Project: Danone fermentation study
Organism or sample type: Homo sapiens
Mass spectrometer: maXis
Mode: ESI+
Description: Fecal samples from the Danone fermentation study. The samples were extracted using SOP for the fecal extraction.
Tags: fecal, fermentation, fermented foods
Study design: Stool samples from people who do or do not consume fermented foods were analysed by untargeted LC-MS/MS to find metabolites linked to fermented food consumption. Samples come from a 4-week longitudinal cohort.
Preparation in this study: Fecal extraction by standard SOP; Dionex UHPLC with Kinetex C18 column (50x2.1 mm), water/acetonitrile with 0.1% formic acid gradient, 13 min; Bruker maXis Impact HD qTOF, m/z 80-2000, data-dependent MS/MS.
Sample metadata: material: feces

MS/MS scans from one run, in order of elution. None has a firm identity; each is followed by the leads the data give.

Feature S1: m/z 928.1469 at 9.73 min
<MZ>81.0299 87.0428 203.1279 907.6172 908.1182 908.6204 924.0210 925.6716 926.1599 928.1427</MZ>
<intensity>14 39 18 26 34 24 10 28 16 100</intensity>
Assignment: By mass alone: 87.0428 C4H7O2+.

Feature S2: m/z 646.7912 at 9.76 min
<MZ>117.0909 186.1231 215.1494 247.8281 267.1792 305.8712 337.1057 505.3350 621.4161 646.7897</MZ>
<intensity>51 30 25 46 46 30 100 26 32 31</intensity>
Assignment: By mass alone: 117.0909 C6H13O2+.

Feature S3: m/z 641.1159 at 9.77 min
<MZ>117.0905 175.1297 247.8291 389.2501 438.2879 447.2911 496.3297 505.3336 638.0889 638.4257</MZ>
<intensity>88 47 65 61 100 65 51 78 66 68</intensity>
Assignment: Ion formula probably C30H25O16+. This scan alone may not settle the call. Some main peaks are unassigned, so the spectrum may be mixed.

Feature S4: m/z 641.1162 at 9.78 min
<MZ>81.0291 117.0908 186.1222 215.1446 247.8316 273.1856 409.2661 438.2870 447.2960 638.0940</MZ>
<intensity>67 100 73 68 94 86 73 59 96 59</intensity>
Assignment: Ion formula probably C30H25O16+. This scan alone may not settle the call. Some main peaks are unassigned, so the spectrum may be mixed.

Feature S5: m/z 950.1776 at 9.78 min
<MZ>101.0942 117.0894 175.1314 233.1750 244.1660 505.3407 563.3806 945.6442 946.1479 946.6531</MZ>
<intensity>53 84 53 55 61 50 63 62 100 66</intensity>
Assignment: Unknown.

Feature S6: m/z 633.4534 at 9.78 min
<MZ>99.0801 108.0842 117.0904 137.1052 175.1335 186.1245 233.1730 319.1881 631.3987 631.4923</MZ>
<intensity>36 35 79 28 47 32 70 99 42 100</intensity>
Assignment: By mass alone: 117.0904 C6H13O2+, 99.0801 C6H11O+.

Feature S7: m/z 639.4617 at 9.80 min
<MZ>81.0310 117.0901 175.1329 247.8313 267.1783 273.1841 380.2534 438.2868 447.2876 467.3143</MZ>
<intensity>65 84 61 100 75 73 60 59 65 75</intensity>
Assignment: No confident match or formula.

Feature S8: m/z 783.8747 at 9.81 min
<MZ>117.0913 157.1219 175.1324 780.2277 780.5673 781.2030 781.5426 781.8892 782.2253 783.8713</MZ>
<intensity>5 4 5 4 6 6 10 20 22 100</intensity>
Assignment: By mass alone: 157.1219 C9H17O2+, 117.0913 C6H13O2+.

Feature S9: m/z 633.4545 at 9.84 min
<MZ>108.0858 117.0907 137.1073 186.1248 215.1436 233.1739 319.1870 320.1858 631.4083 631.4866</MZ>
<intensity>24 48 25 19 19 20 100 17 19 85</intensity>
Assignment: By mass alone: 137.1073 C8H13N2+, 117.0907 C6H13O2+.

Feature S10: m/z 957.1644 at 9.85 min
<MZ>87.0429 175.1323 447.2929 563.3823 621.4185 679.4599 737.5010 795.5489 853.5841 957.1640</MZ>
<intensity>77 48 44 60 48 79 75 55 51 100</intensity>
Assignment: By mass alone: 87.0429 C4H7O2+.

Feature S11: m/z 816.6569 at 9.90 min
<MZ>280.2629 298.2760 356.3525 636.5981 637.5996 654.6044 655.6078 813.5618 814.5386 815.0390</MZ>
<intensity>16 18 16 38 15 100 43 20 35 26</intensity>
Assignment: Ion formula probably C46H90NO10+. This scan alone may not settle the call.

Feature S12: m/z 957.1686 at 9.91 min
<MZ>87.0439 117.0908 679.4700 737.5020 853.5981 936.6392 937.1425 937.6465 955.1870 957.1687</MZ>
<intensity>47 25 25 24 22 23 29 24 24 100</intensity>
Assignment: By mass alone: 117.0908 C6H13O2+, 87.0439 C4H7O2+.

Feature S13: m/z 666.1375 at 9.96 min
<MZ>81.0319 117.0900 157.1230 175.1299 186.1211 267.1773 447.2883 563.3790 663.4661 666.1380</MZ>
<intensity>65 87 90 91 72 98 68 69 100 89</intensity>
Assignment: Likely inorganic or metal-containing ion. This scan alone may not settle the call. Confidence 0.78.

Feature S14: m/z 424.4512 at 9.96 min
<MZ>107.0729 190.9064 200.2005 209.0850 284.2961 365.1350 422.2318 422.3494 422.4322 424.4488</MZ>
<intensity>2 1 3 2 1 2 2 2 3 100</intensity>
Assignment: Ion formula probably C28H58NO+. This scan alone may not settle the call.

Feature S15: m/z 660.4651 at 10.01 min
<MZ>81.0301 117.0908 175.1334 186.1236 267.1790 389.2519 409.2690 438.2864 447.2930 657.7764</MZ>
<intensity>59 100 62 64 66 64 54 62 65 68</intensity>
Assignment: By mass alone: 117.0908 C6H13O2+.
